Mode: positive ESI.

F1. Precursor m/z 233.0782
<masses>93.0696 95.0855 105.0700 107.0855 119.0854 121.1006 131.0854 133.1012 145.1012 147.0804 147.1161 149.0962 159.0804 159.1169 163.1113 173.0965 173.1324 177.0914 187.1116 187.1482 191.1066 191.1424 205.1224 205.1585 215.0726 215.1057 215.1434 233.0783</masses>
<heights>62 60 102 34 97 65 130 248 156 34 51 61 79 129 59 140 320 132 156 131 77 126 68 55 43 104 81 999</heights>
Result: Ion C11H14NaO4+, likely [M+Na]+ of C11H14O4; structure open. Eluted at 342 s.

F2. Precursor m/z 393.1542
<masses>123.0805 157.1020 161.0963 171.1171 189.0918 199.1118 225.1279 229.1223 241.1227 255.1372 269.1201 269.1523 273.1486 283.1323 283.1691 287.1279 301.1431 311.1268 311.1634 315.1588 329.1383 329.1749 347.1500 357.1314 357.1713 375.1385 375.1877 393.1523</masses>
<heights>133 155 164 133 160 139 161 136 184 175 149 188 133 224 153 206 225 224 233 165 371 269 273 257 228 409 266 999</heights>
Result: Ion C20H25O8+, likely [M+H]+ of C20H24O8; structure open. Eluted at 344 s.

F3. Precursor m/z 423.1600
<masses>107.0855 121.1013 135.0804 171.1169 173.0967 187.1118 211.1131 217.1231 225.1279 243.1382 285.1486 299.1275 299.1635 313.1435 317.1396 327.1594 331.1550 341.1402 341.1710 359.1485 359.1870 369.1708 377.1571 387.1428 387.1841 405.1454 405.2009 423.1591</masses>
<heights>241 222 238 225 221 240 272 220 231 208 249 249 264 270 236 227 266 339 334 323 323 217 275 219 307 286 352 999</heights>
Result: Likely metal adduct ion. Eluted at 346 s.

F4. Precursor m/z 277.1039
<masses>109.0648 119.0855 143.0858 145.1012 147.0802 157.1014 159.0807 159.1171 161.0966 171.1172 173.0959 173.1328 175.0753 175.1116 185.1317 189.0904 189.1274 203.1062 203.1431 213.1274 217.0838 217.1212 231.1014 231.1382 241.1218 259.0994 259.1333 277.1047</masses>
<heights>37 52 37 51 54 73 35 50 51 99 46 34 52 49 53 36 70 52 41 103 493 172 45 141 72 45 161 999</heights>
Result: Tentative composition C13H18NaO5+. Eluted at 347 s.

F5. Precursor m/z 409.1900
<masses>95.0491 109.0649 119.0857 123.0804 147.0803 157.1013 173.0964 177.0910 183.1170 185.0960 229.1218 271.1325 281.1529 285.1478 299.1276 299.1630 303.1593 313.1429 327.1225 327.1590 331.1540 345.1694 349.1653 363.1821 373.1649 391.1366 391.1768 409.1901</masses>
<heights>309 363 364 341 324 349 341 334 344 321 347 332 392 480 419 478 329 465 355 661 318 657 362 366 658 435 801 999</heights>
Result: Reads as calcium adduct ion (CaC17H36NO5Cl+). Eluted at 357 s.

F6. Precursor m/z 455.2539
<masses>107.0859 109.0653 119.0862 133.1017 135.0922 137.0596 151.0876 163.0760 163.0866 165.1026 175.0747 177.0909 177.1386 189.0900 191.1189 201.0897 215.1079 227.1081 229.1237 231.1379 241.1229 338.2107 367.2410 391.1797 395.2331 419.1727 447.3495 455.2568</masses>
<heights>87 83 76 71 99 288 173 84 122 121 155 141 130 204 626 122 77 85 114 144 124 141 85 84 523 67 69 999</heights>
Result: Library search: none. No confident formula. Neutral losses: C2H4O2 to 395.2331. Fragments with one fitting formula: 165.1026 C9H13N2O+, 135.0922 C8H11N2+, 107.0859 C8H11+. Eluted at 358 s.

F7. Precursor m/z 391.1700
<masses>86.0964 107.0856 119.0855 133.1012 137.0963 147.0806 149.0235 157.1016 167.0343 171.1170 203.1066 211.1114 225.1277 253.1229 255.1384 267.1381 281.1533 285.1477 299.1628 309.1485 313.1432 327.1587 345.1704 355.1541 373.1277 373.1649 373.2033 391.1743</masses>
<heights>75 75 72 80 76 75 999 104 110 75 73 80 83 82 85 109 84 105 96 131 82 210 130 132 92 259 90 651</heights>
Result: Reads as calcium adduct ion (CaC16H33NO5S+). Eluted at 364 s.

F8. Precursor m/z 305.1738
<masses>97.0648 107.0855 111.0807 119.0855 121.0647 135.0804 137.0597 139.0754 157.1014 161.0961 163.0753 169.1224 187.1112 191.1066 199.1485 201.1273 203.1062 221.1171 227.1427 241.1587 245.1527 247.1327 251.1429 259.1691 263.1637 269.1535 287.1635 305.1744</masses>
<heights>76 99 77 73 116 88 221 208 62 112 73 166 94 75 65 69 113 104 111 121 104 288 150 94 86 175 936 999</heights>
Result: Tentative composition C18H25O4+. This scan alone may not settle the call. Eluted at 364 s.

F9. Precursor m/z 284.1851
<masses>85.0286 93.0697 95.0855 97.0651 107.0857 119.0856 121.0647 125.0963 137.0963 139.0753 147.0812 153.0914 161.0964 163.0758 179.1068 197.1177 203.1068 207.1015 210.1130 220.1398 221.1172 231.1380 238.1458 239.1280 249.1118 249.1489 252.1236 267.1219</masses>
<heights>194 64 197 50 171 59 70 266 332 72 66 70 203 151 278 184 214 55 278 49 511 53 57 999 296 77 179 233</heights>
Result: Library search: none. Candidate ion formulas, none certain: C15H26NO4+ (76% of fragment height). Neutral losses: C2H7N to 239.1280. Fragments with one fitting formula: 137.0963 C9H13O+, 125.0963 C8H13O+, 95.0855 C7H11+. Eluted at 365 s.

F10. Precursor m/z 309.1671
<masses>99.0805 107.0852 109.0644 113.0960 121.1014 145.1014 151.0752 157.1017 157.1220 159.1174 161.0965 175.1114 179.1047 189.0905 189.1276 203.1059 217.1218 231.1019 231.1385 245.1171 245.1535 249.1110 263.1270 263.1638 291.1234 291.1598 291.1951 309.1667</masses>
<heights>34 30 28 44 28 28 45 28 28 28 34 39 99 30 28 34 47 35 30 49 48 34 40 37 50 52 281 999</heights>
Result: Ion C15H26NaO5+, likely [M+Na]+ of C15H26O5; structure open. Eluted at 366 s.

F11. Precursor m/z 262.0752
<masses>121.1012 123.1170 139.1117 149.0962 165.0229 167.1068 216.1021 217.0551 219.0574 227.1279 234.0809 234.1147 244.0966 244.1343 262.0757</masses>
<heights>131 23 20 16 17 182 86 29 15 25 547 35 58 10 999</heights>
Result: Likely metal adduct ion. Eluted at 366 s.

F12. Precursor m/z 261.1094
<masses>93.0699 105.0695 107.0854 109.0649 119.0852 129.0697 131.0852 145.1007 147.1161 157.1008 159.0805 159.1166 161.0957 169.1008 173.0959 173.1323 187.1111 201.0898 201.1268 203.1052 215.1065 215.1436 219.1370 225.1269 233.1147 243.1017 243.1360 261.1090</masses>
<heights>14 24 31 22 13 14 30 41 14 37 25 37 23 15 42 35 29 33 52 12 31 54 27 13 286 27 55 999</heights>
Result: Ion C13H18NaO4+, likely [M+Na]+ of C13H18O4; structure open. Another ion of the same compound would help confirm this. Eluted at 367 s.

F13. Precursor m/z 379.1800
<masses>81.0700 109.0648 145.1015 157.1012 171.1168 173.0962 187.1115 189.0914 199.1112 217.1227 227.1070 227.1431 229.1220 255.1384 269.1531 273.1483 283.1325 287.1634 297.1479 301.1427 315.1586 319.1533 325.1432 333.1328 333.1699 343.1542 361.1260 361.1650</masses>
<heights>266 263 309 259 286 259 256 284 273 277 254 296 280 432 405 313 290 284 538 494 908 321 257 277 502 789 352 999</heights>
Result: Reads as calcium adduct ion (CaC16H34NO4Cl+). Eluted at 367 s.

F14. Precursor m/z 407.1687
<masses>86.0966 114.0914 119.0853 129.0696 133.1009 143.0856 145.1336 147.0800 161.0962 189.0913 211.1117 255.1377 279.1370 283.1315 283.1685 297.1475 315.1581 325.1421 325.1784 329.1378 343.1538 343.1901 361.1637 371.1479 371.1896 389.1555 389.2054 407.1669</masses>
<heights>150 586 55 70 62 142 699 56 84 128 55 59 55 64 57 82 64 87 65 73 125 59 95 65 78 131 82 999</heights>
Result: Likely metal adduct ion. Eluted at 369 s.

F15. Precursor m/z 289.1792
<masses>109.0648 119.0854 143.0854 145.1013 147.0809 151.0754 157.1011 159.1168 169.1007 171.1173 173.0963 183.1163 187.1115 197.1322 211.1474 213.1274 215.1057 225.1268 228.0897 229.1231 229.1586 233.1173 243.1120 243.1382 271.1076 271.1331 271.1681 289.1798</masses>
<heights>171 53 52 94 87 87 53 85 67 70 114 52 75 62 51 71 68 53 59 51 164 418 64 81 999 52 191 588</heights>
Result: Tentative composition C18H25O3+. Eluted at 369 s.

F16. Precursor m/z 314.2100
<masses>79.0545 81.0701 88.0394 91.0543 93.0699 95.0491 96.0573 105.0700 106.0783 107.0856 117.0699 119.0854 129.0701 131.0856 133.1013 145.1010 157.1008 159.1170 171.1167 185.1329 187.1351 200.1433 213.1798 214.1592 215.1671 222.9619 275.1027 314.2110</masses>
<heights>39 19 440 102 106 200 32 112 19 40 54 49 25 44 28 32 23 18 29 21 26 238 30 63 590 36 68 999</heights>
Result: Tentative composition C20H28NO2+. Eluted at 372 s.

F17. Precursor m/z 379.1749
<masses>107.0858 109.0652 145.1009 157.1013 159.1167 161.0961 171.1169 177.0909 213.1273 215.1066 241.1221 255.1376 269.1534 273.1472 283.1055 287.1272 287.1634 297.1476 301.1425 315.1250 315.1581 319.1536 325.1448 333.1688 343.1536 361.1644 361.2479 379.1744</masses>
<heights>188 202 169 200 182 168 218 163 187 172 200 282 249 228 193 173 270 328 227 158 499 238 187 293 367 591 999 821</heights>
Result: Ion C20H27O7+, likely [M+H]+ of C20H26O7; structure open. Eluted at 378 s.

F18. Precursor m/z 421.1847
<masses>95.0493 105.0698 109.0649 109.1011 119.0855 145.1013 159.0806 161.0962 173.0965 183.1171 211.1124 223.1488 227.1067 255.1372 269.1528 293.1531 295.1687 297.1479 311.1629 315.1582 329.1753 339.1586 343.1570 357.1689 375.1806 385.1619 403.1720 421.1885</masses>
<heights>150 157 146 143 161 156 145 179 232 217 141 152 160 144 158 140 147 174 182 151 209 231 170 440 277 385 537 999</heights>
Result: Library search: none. No confident formula. Neutral losses: CH2O2 to 375.1806, CH2O2 + H2O to 357.1689. Fragments with one fitting formula: 119.0855 C9H11+, 105.0698 C8H9+, 95.0493 C6H7O+. Eluted at 380 s.

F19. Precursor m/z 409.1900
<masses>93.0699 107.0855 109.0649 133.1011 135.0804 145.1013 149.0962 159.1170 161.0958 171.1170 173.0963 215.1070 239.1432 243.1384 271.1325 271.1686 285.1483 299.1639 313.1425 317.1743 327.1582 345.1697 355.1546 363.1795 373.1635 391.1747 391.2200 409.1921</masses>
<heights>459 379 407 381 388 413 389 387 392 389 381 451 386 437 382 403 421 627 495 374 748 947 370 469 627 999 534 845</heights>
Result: Likely metal adduct ion. Eluted at 380 s.

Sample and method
Source given for the study: environmental samples
Mass spectrometer: Q Exactive
This injection: extract: PPL solid-phase extraction, methanol elution; material: seawater dissolved organic matter; latitude and longitude as deposited: 34.85 N, 121.59 W; method: C18 reverse phase, positive ESI, Q Exactive
Project: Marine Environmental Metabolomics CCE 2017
